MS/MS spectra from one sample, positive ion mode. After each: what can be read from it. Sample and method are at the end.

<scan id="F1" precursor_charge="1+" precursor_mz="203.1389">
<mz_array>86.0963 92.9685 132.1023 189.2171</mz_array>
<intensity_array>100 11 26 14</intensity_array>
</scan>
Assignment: C9H19N2O3+; most likely C9H18N2O3 as [M+H]+. No structure assigned. Likely class: Carboxylic acids and derivatives. Elutes at 7.5 min. Collision energy 50.
Chance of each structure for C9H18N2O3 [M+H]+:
- Ala-Ile, CCC(C)C(NC(=O)C(C)N)C(=O)O 0.30
- Ala-Leu, CC(C)CC(NC(=O)C(C)N)C(=O)O 0.09
- none of these 0.61
Annotated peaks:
- 132.1023 = C6H14NO2+ loss of C3H5NO
- 86.0963 = C5H12N+ loss of C4H7NO3

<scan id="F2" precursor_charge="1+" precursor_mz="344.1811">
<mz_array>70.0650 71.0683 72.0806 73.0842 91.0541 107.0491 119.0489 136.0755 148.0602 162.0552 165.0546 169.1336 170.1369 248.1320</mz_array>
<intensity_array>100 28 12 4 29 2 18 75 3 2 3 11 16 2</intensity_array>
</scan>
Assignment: [M+H]+ of C15H25N3O6; a weak lead is Pro-Val-Glu, CC(C)C(NC(=O)C1CCCN1)C(=O)NC(CCC(=O)O)C(=O)O or something close to it. Elutes at 7.6 min. Collision energy 50.
Chance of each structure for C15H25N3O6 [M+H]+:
- Pro-Val-Glu, CC(C)C(NC(=O)C1CCCN1)C(=O)NC(CCC(=O)O)C(=O)O 0.34
- none of these 0.66
Annotated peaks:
- 169.1336 = C9H17N2O+ loss of C6H9NO5
- 136.0755 = C8H10NO+
- 119.0489 = C8H7O+
- 91.0541 = C7H7+
- 72.0806 = C4H10N+
- 70.0650 = C4H8N+

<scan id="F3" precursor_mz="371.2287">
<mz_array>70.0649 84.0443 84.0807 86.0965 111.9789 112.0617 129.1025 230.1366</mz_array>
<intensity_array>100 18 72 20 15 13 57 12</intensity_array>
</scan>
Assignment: Composition C17H31N4O5+; not identified further. This scan alone may not settle the call. Elutes at 7.5 min. Collision energy 50.
Chance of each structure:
- Pyroglutamylisoleucyllysine, CCC(C)C(NC(=O)C1CCC(=O)N1)C(=O)NC(CCCCN)C(=O)O as [M+H]+ 0.19
- PyroGlu-Leu-Lys, CC(C)CC(NC(=O)C1CCC(=O)N1)C(=O)NC(CCCCN)C(=O)O as [M+H]+ 0.07
- glutamylisoleucyllysine, CCC(C)C(NC(=O)C(N)CCC(=O)O)C(=O)NC(CCCCN)C(=O)O as [M+H-H2O]+ 0.04
- glutamylleucyllysine, CC(C)CC(NC(=O)C(N)CCC(=O)O)C(=O)NC(CCCCN)C(=O)O as [M+H-H2O]+ 0.04
- none of these 0.66
Annotated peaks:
- 129.1025 = C6H13N2O+
- 111.9789 = C4O4+•
- 86.0965 = C5H12N+
- 84.0807 = C5H10N+
- 84.0443 = C4H6NO+
- 70.0649 = C4H8N+

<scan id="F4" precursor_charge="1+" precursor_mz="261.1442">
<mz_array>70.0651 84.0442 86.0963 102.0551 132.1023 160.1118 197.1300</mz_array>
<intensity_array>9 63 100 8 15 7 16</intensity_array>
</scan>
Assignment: [M+H]+ of C11H20N2O5; a weak lead is Glu-Leu, CC(C)CC(NC(=O)C(N)CCC(=O)O)C(=O)O or something close to it. Likely class: Carboxylic acids and derivatives. Elutes at 7.5 min. Collision energy 50.
Chance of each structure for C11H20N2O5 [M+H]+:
- Glu-Leu, CC(C)CC(NC(=O)C(N)CCC(=O)O)C(=O)O 0.44
- glutamylisoleucine, CCC(C)C(NC(=O)C(N)CCC(=O)O)C(=O)O 0.04
- none of these 0.52
Annotated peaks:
- 132.1023 = C6H14NO2+ loss of C5H7NO3
- 102.0551 = C4H8NO2+ loss of C7H13NO3
- 86.0963 = C5H12N+ loss of C6H9NO5
- 84.0442 = C4H6NO+ loss of C7H15NO4
- 70.0651 = C4H8N+ loss of C7H13NO5

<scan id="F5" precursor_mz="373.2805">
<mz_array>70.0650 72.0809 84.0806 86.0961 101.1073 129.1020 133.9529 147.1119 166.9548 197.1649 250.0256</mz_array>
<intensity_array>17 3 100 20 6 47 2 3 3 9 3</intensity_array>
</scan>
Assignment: [M+H]+ of C18H36N4O4; a weak lead is Leu-Lys-Leu, CC(C)CC(N)C(=O)NC(CCCCN)C(=O)NC(CC(C)C)C(=O)O or something close to it. Likely class: Polypeptides. Elutes at 7.5 min. Collision energy 50.
Annotated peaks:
- 197.1649 = C11H21N2O+ loss of C7H16N2O3
- 129.1020 = C6H13N2O+
- 101.1073 = C5H13N2+
- 86.0961 = C5H12N+
- 84.0806 = C5H10N+
- 70.0650 = C4H8N+

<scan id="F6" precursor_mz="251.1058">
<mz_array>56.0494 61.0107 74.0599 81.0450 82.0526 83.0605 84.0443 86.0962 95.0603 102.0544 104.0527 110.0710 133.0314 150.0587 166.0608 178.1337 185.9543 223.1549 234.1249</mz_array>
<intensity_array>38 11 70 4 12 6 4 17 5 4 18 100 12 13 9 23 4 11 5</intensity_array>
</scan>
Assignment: Likely Thr-Met, CSCCC(NC(=O)C(N)C(C)O)C(=O)O or a close isomer (C9H18N2O4S, [M+H]+). Likely class: Carboxylic acids and derivatives. Elutes at 7.6 min. Collision energy 50.
Chance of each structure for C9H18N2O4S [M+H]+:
- Thr-Met, CSCCC(NC(=O)C(N)C(C)O)C(=O)O 0.74
- none of these 0.26
Annotated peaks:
- 150.0587 = C5H12NO2S+ loss of C4H7NO2
- 133.0314 = C5H9O2S+ loss of C4H10N2O2
- 104.0527 = C4H10NS+ loss of C5H9NO4
- 102.0544 = C4H8NO2+ loss of C5H11NO2S
- 95.0603 = C5H7N2+ loss of C4H12O4S
- 86.0962 = C5H12N+ loss of C4H7NO4S
- 84.0443 = C4H6NO+ loss of C5H13NO3S
- 83.0605 = C4H7N2+ loss of C5H12O4S
- 74.0599 = C3H8NO+ loss of C6H11NO3S
- 61.0107 = C2H5S+ loss of C7H14N2O4
- 56.0494 = C3H6N+ loss of C6H13NO4S

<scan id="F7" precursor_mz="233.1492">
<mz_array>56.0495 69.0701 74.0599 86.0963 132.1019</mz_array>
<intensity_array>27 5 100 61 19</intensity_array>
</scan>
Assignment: C10H21N2O4+; most likely C10H20N2O4 as [M+H]+. No structure assigned. Likely class: Carboxylic acids and derivatives. Elutes at 7.5 min. Collision energy 50.
Chance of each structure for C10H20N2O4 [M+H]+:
- Threonylleucine, CC(C)CC(NC(=O)C(N)C(C)O)C(=O)O 0.30
- Thr-Ile, CCC(C)C(NC(=O)C(N)C(C)O)C(=O)O 0.10
- none of these 0.60
Annotated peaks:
- 132.1019 = C6H14NO2+ loss of C4H7NO2
- 86.0963 = C5H12N+ loss of C5H9NO4
- 74.0599 = C3H8NO+ loss of C7H13NO3
- 69.0701 = C5H9+ loss of C5H12N2O4
- 56.0495 = C3H6N+ loss of C7H15NO4

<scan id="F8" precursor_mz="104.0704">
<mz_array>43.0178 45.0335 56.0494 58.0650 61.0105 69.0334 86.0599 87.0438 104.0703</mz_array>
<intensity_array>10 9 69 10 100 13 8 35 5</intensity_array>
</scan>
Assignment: C4H10NO2+; most likely C4H9NO2 as [M+H]+. No structure assigned. Elutes at 7.5 min. Collision energy 50.
Chance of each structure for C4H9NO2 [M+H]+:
- (3-aminooxetan-3-yl)methanol, NC1(CO)COC1 0.11
- none of these 0.89
Annotated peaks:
- 104.0703 = C4H10NO2+ (precursor)
- 87.0438 = C4H7O2+ loss of NH3
- 86.0599 = C4H8NO+ loss of H2O
- 69.0334 = C4H5O+ loss of H2O + NH3
- 58.0650 = C3H8N+ loss of CH2O2
- 56.0494 = C3H6N+ loss of CH4O2
- 45.0335 = C2H5O+ loss of C2H5NO
- 43.0178 = C2H3O+ loss of C2H7NO

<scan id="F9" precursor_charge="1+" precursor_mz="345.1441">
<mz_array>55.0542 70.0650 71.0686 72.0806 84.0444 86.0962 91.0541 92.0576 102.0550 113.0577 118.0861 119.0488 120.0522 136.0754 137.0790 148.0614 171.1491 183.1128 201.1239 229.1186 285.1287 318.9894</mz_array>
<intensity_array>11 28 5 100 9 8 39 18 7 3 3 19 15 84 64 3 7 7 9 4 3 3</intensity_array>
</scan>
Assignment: [M+H]+ of C18H20N2O5; a weak lead is Tyr-Tyr, NC(Cc1ccc(O)cc1)C(=O)NC(Cc1ccc(O)cc1)C(=O)O or something close to it. Likely class: Carboxylic acids and derivatives. Elutes at 7.5 min. Collision energy 50.
Chance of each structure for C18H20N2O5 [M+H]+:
- Tyr-Tyr, NC(Cc1ccc(O)cc1)C(=O)NC(Cc1ccc(O)cc1)C(=O)O 0.35
- none of these 0.65
Annotated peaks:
- 183.1128 = C9H15N2O2+ loss of C9H6O3
- 136.0754 = C8H10NO+
- 119.0488 = C8H7O+
- 102.0550 = C4H8NO2+
- 91.0541 = C7H7+
- 86.0962 = C5H12N+
- 84.0444 = C4H6NO+
- 72.0806 = C4H10N+
- 70.0650 = C4H8N+
- 55.0542 = C4H7+

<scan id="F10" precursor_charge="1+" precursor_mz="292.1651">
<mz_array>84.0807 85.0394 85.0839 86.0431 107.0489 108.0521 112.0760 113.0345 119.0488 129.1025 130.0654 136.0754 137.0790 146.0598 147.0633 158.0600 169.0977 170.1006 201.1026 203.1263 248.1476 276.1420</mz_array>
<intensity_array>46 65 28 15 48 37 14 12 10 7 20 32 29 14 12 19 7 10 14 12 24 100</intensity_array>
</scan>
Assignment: Tentative composition C15H22N3O3+. Elutes at 7.5 min. Collision energy 50.
Chance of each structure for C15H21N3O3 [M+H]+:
- NCCCCC1NC(=O)C(Cc2ccc(O)cc2)NC1=O (in silico) 0.10
- none of these 0.90
Annotated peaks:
- 201.1026 = C12H13N2O+ loss of C3H9NO2
- 169.0977 = C8H13N2O2+ loss of C7H9NO
- 158.0600 = C10H8NO+ loss of C5H14N2O2
- 146.0598 = C9H8NO+ loss of C6H14N2O2
- 136.0754 = C8H10NO+ loss of C7H12N2O2
- 130.0654 = C9H8N+ loss of C6H14N2O3
- 129.1025 = C6H13N2O+ loss of C9H9NO2
- 119.0488 = C8H7O+ loss of C7H15N3O2
- 113.0345 = C4H5N2O2+ loss of C11H17NO
- 112.0760 = C6H10NO+ loss of C9H12N2O2
- 107.0489 = C7H7O+ loss of C8H15N3O2
- 85.0394 = C3H5N2O+
- 84.0807 = C5H10N+

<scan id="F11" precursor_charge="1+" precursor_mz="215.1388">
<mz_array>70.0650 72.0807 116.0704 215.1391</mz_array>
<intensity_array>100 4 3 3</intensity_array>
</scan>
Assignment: Likely H-Pro-Val-OH, CC(C)C(NC(=O)C1CCCN1)C(=O)O or a close isomer (C10H18N2O3, [M+H]+). Elutes at 7.5 min. Collision energy 50.
Chance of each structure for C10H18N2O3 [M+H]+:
- H-Pro-Val-OH, CC(C)C(NC(=O)C1CCCN1)C(=O)O 0.78
- none of these 0.22
Annotated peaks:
- 215.1391 = C10H19N2O3+ (precursor)
- 72.0807 = C4H10N+ loss of C6H9NO3
- 70.0650 = C4H8N+ loss of C6H11NO3

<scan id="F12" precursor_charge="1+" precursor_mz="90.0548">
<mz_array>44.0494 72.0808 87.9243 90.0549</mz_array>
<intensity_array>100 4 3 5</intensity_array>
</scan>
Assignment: C3H8NO2+; most likely C3H7NO2 as [M+H]+. No structure assigned. Elutes at 7.5 min. Collision energy 50.
Chance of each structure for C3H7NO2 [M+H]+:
- Alanine, CC(N)C(=O)O 0.34
- Sarcosine, CNCC(=O)O 0.04
- none of these 0.62
Annotated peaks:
- 90.0549 = C3H8NO2+ (precursor)
- 44.0494 = C2H6N+ loss of CH2O2

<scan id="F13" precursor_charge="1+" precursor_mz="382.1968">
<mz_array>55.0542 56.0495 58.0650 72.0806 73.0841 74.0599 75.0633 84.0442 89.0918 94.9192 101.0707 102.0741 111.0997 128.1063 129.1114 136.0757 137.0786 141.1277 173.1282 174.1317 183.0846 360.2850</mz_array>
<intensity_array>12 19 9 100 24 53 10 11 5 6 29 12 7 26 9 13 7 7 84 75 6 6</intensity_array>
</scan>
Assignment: [M+H]+ of C18H27N3O6; a weak lead is Thr-Val-Tyr, CC(C)C(NC(=O)C(N)C(C)O)C(=O)NC(Cc1ccc(O)cc1)C(=O)O or something close to it. Elutes at 7.5 min. Collision energy 50.
Chance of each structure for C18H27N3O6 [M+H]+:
- Thr-Val-Tyr, CC(C)C(NC(=O)C(N)C(C)O)C(=O)NC(Cc1ccc(O)cc1)C(=O)O 0.52
- Val-Thr-Tyr, CC(C)C(N)C(=O)NC(C(=O)NC(Cc1ccc(O)cc1)C(=O)O)C(C)O 0.04
- none of these 0.44
Annotated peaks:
- 173.1282 = C8H17N2O2+
- 141.1277 = C9H17O+
- 136.0757 = C8H10NO+
- 128.1063 = C7H14NO+
- 101.0707 = C4H9N2O+
- 84.0442 = C4H6NO+
- 74.0599 = C3H8NO+
- 72.0806 = C4H10N+
- 58.0650 = C3H8N+
- 56.0495 = C3H6N+
- 55.0542 = C4H7+

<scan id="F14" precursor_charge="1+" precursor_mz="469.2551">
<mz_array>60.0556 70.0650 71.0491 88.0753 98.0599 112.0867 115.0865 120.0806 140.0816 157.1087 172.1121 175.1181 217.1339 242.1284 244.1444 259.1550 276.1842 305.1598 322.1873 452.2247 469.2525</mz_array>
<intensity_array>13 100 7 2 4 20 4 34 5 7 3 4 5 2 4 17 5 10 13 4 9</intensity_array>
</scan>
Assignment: Likely Arg-Phe-Phe, NC(N)=NCCCC(N)C(=O)NC(Cc1ccccc1)C(=O)NC(Cc1ccccc1)C(=O)O or a close isomer (C24H32N6O4, [M+H]+). Likely class: Polypeptides. Elutes at 7.5 min. Collision energy 50.
Chance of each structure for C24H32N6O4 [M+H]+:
- Arg-Phe-Phe, NC(N)=NCCCC(N)C(=O)NC(Cc1ccccc1)C(=O)NC(Cc1ccccc1)C(=O)O 0.71
- none of these 0.29
Annotated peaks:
- 469.2525 = C24H33N6O4+ (precursor)
- 322.1873 = C15H24N5O3+ loss of C9H9NO
- 305.1598 = C15H21N4O3+ loss of C9H12N2O
- 259.1550 = C14H19N4O+
- 217.1339 = C13H17N2O+
- 157.1087 = C6H13N4O+
- 140.0816 = C6H10N3O+
- 120.0806 = C8H10N+
- 112.0867 = C5H10N3+
- 98.0599 = C5H8NO+
- 71.0491 = C4H7O+
- 70.0650 = C4H8N+

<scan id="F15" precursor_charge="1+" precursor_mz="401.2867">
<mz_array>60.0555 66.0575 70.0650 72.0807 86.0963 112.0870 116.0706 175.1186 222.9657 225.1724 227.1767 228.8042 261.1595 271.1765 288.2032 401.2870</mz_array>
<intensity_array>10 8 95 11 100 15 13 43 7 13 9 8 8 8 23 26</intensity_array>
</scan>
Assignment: [M+H]+ of C18H36N6O4; a weak lead is Arg-Ile-Ile, CCC(C)C(NC(=O)C(NC(=O)C(N)CCCN=C(N)N)C(C)CC)C(=O)O or something close to it. Likely class: Polypeptides. Elutes at 7.5 min. Collision energy 50.
Chance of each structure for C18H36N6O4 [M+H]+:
- Arg-Ile-Ile, CCC(C)C(NC(=O)C(NC(=O)C(N)CCCN=C(N)N)C(C)CC)C(=O)O 0.10
- Arg-Leu-Leu, CC(C)CC(NC(=O)C(CC(C)C)NC(=O)C(N)CCCN=C(N)N)C(=O)O 0.05
- Arg-Leu-Ile, CCC(C)C(NC(=O)C(CC(C)C)NC(=O)C(N)CCCN=C(N)N)C(=O)O 0.04
- none of these 0.81
Annotated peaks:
- 401.2870 = C18H37N6O4+ (precursor)
- 288.2032 = C12H26N5O3+ loss of C6H11NO
- 271.1765 = C12H23N4O3+ loss of C6H14N2O
- 261.1595 = C15H21N2O2+ loss of C3H16N4O2
- 175.1186 = C6H15N4O2+
- 116.0706 = C5H10NO2+
- 112.0870 = C5H10N3+
- 86.0963 = C5H12N+
- 72.0807 = C4H10N+
- 70.0650 = C4H8N+

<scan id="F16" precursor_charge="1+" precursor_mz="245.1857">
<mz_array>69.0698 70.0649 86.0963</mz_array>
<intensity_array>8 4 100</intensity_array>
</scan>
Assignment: [M+H]+ of C12H24N2O3; a weak lead is H-Leu-Ile-OH, CCC(C)C(NC(=O)C(N)CC(C)C)C(=O)O or something close to it. Likely class: Carboxylic acids and derivatives. Elutes at 7.6 min. Collision energy 50.
Annotated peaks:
- 86.0963 = C5H12N+ loss of C7H13NO3
- 70.0649 = C4H8N+ loss of C8H17NO3
- 69.0698 = C5H9+ loss of C7H16N2O3

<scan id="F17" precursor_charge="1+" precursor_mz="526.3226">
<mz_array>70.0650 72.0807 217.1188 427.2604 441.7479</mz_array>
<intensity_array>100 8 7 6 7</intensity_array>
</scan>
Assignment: C25H44N5O7+; most likely C25H43N5O7 as [M+H]+. No structure assigned. Likely class: Polypeptides. This scan alone may not settle the call. Elutes at 7.5 min. Collision energy 50.
Annotated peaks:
- 217.1188 = C9H17N2O4+
- 72.0807 = C4H10N+
- 70.0650 = C4H8N+

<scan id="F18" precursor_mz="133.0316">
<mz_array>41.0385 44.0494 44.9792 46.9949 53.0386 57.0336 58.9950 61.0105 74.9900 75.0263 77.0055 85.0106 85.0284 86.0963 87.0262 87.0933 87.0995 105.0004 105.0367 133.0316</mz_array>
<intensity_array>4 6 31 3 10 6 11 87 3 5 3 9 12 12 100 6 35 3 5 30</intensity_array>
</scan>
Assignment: Precursor loses CH2O2 to 87.0262, CH4S to 85.0284. Fragments with one fitting formula: 85.0284 C4H5O2+, 57.0336 C3H5O+, 53.0386 C4H5+. Elutes at 7.5 min. Collision energy 50.

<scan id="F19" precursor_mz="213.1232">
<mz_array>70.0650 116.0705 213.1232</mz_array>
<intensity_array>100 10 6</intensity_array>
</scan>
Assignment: C10H17N2O3+; most likely C10H16N2O3 as [M+H]+. No structure assigned. Likely class: Carboxylic acids and derivatives. Elutes at 7.5 min. Collision energy 50.
Chance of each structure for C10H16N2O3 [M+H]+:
- Pro-Pro, O=C(O)C1CCCN1C(=O)C1CCCN1 0.28
- none of these 0.72
Annotated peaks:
- 213.1232 = C10H17N2O3+ (precursor)
- 116.0705 = C5H10NO2+ loss of C5H7NO
- 70.0650 = C4H8N+ loss of C6H9NO3

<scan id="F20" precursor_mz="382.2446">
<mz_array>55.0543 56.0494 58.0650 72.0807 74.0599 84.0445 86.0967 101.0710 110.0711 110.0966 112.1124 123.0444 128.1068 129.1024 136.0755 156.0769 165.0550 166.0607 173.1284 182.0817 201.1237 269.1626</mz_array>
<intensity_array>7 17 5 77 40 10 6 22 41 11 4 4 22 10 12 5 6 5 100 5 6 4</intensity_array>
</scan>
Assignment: [M+H]+ of C18H31N5O4; a weak lead is CCC(C)C(N)C(=O)NC(Cc1cnc[nH]1)C(=O)NC(CC(C)C)C(=O)O or something close to it. Likely class: Polypeptides. The spectrum may be mixed. Elutes at 7.5 min. Collision energy 50.
Annotated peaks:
- 201.1237 = C9H17N2O3+ loss of C9H15N3O
- 182.0817 = C9H12NO3+
- 173.1284 = C8H17N2O2+
- 166.0607 = C7H8N3O2+
- 165.0550 = C9H9O3+
- 156.0769 = C6H10N3O2+
- 136.0755 = C8H10NO+
- 129.1024 = C6H13N2O+
- 128.1068 = C7H14NO+
- 112.1124 = C7H14N+
- 110.0966 = C7H12N+
- 110.0711 = C5H8N3+
- 101.0710 = C4H9N2O+
- 86.0967 = C5H12N+
- 84.0445 = C4H6NO+
- 74.0599 = C3H8NO+
- 72.0807 = C4H10N+
- 58.0650 = C3H8N+
- 56.0494 = C3H6N+
- 55.0543 = C4H7+

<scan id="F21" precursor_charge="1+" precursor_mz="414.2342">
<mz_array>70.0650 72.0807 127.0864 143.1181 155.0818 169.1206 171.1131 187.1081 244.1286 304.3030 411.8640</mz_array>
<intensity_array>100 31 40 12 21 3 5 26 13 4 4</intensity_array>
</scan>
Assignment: [M+H]+ of C18H31N5O6; a weak lead is CC(N)C(=O)NC(C(=O)NCC(=O)N1CCCC1C(=O)NC(C)C(=O)O)C(C)C or something close to it. Likely class: Polypeptides. Elutes at 7.6 min. Collision energy 50.
Chance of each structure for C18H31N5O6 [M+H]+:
- CC(N)C(=O)NC(C(=O)NCC(=O)N1CCCC1C(=O)NC(C)C(=O)O)C(C)C 0.39
- CC(NC(=O)C1CCCN1C(=O)CNC(=O)C(C)NC(=O)C(N)C(C)C)C(=O)O (in silico) 0.03
- none of these 0.58
Annotated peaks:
- 244.1286 = C10H18N3O4+ loss of C8H14N2O2
- 187.1081 = C8H15N2O3+
- 171.1131 = C8H15N2O2+
- 155.0818 = C7H11N2O2+
- 143.1181 = C7H15N2O+
- 127.0864 = C6H11N2O+
- 72.0807 = C4H10N+
- 70.0650 = C4H8N+

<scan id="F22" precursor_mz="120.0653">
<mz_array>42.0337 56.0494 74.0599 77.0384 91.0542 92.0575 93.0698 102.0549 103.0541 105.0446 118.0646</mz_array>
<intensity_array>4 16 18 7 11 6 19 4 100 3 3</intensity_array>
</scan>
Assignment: Composition C4H10NO3+; not identified further. The spectrum may be mixed. Elutes at 7.5 min. Collision energy 50.

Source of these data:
Species: Escherichia coli
Mass spectrometer: Thermo Orbitrap Exploris 240
Sample metadata: treatment: untreated growth control; material: culture supernatant; time: 4 h; strain: clinical isolate
Study: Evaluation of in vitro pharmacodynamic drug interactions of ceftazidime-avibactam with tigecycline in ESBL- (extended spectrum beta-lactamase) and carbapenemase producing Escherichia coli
